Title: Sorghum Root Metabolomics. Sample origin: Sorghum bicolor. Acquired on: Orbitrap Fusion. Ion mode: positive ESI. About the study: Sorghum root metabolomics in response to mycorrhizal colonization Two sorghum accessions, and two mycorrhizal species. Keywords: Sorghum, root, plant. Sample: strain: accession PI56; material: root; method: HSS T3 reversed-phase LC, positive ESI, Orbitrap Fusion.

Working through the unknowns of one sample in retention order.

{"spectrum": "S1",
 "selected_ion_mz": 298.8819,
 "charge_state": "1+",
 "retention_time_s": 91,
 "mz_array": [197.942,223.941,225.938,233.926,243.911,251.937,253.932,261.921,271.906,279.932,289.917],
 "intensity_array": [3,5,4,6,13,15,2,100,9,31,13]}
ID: Likely inorganic or metal-containing ion.

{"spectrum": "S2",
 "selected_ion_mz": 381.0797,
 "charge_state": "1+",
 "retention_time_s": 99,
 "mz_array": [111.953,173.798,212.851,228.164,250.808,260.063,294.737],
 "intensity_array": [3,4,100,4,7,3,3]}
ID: Likely inorganic or metal-containing ion. A better scan would help confirm this.

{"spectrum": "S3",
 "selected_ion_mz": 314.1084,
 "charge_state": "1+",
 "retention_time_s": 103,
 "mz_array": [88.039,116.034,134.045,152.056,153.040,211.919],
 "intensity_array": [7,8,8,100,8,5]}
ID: By mass alone: 116.034 C4H6NO3+, 88.039 C3H6NO2+.

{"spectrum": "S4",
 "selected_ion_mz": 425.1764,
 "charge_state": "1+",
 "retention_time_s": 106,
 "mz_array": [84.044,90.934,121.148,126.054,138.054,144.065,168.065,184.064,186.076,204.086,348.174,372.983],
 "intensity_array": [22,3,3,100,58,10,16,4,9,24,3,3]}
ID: Tentatively NAGOS-2, CC(=O)NC1C(O)OC(CO)C(OC2OC(CO)C(O)C(O)C2NC(C)=O)C1O or a related isomer (C16H28N2O11, [M+H]+).
Structure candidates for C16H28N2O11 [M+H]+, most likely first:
- NAGOS-2, CC(=O)NC1C(O)OC(CO)C(OC2OC(CO)C(O)C(O)C2NC(C)=O)C1O, p=0.35
- GlcpNAc-(1->3)-GalpNAc, CC(=O)NC1C(OC2C(O)C(CO)OC(O)C2NC(C)=O)OC(CO)C(O)C1O, p=0.20
- CC(=O)NC1C(O)OC(COC2OC(CO)C(O)C(O)C2NC(C)=O)C(O)C1O, p=0.05
- alpha-GalpNAc-(1->3)-GalfNAc, CC(=O)NC1C(OC2C(NC(C)=O)C(O)OC2C(O)CO)OC(CO)C(O)C1O, p=0.04
- not listed, p=0.36
Peaks:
- 204.086 = C8H14NO5+
- 186.076 = C8H12NO4+
- 168.065 = C8H10NO3+
- 144.065 = C6H10NO3+
- 138.054 = C7H8NO2+
- 126.054 = C6H8NO2+
- 84.044 = C4H6NO+

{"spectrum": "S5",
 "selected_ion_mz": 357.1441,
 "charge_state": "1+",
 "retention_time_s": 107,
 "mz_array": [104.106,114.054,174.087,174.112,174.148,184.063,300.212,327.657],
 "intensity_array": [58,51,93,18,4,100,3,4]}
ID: By mass alone: 174.112 C8H16NO3+, 174.087 C6H12N3O3+, 114.054 C5H8NO2+, 104.106 C5H14NO+. Often a marker: 104.106 (choline); isomers are possible.

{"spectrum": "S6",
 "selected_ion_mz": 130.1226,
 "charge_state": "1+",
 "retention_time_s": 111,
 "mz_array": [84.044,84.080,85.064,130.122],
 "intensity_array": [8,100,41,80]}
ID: Likely formula C7H15NO ([M+H]+, ion C7H16NO+).
Peaks:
- 130.122 = C7H16NO+ precursor
- 85.064 = C5H9O+ (C2H7N lost)
- 84.080 = C5H10N+ (C2H6O lost)

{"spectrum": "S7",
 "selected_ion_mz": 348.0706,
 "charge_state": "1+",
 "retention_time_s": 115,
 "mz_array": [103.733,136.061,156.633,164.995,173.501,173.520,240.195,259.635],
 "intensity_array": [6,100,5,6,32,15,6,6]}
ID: Likely formula C10H14N5O7P ([M+H]+, ion C10H15N5O7P+).
Structure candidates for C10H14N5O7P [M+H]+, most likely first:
- 2'-Adenylic acid, Nc1ncnc2c1ncn2C1OC(CO)C(O)C1OP(=O)(O)O, p=0.26
- 3'-AMP, Nc1ncnc2c1ncn2C1OC(CO)C(OP(=O)(O)O)C1O, p=0.06
- adenosine 5'-monophosphate, Nc1ncnc2c1ncn2C1OC(COP(=O)(O)O)C(O)C1O, p=0.05
- not listed, p=0.63
Peaks:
- 136.061 = C5H6N5+

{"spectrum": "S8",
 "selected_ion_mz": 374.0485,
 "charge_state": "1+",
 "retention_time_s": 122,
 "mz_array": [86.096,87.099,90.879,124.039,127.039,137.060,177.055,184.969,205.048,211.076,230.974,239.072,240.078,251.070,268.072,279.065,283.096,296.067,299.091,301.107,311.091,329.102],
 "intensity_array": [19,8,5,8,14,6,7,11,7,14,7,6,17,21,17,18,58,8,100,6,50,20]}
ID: Ion formula probably C12H17KNO10+. Another ion of the same compound would help confirm this. Much of the strong signal is not assigned to this ion.
